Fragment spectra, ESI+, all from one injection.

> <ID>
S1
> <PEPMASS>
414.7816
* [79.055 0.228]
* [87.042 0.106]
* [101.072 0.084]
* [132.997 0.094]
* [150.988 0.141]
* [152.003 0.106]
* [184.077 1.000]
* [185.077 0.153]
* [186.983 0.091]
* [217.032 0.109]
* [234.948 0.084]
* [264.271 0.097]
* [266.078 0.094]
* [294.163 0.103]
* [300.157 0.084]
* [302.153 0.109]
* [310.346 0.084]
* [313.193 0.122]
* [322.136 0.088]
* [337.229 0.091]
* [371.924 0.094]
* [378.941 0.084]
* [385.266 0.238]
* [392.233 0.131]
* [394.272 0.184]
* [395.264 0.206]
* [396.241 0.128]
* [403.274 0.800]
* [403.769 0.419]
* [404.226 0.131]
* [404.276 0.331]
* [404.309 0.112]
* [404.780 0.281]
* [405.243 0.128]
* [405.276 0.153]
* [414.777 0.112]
Low-mass fragments fit 101.072 C4H9N2O+, 79.055 C6H7+. It comes off at 9.4 min.

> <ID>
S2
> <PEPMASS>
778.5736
* [85.101 0.069] <C6H13+>
* [86.096 0.053] <C5H12N+>
* [95.084 0.041]
* [121.103 0.040]
* [131.086 0.040] <C10H11+>
* [146.984 0.101] <C4H4O4P+>
* [184.075 1.000] <C12H10NO+>
* [186.077 0.098]
* [204.089 0.144]
* [264.268 0.115] <C18H34N+>
* [292.306 0.043]
* [294.320 0.056]
* [307.300 0.065] <C21H39O+>
* [354.283 0.050]
* [366.133 0.093]
* [385.274 0.264]
* [386.282 0.125]
* [389.306 0.339] <C25H41O3+>
* [390.281 0.111] <C27H36NO+>
* [391.277 0.041]
* [392.294 0.110]
* [393.302 0.049] <C24H41O4+>
* [597.480 0.049]
* [599.494 0.054]
* [635.530 0.067]
* [637.559 0.529] <C43H73O3+>
* [638.562 0.189]
* [639.563 0.157]
* [693.991 0.043]
* [721.481 0.064]
* [731.504 0.044]
* [774.537 0.084]
* [774.609 0.041]
* [775.547 0.111]
* [776.556 0.292]
* [778.571 0.589] <C45H81NO7P+ precursor>
Ion formula probably C45H81NO7P+. It comes off at 9.4 min.

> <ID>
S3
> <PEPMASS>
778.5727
* [79.054 0.038]
* [85.103 0.049]
* [95.086 0.043] <C7H11+>
* [99.118 0.050]
* [125.000 0.055] <C2H6O4P+>
* [126.054 0.095] <C6H8NO2+>
* [127.151 0.059]
* [132.082 0.040]
* [138.055 0.036]
* [144.066 0.104] <C6H10NO3+>
* [146.982 0.110]
* [157.102 0.039]
* [183.216 0.042]
* [184.075 1.000] <C12H10NO+>
* [204.087 0.103]
* [264.272 0.127]
* [274.092 0.060]
* [354.283 0.059]
* [366.139 0.148]
* [385.277 0.247] <C28H35N+•>
* [386.278 0.076]
* [389.303 0.229] <C25H41O3+>
* [390.274 0.048]
* [392.298 0.069]
* [549.542 0.052] <C40H69+>
* [597.496 0.049]
* [635.541 0.061]
* [637.557 0.528] <C43H73O3+>
* [638.564 0.228] <C39H77NO3P+>
* [639.558 0.055]
* [721.472 0.043]
* [774.531 0.046]
* [775.061 0.037]
* [775.540 0.138]
* [776.557 0.250]
* [778.576 0.608] <C45H81NO7P+ precursor>
Ion formula probably C45H81NO7P+. It comes off at 9.4 min.

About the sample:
Organism: Mus musculus
Acquired on: Bruker impact HD (Q-TOF)
Preparation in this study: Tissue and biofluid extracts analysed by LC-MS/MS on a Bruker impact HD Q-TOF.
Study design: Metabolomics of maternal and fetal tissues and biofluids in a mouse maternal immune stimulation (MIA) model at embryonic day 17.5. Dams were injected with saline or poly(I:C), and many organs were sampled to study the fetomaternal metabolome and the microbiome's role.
Treatment: poly(I:C) (maternal immune stimulation)
Material: maternal brain
Time: embryonic day 17.5
Title: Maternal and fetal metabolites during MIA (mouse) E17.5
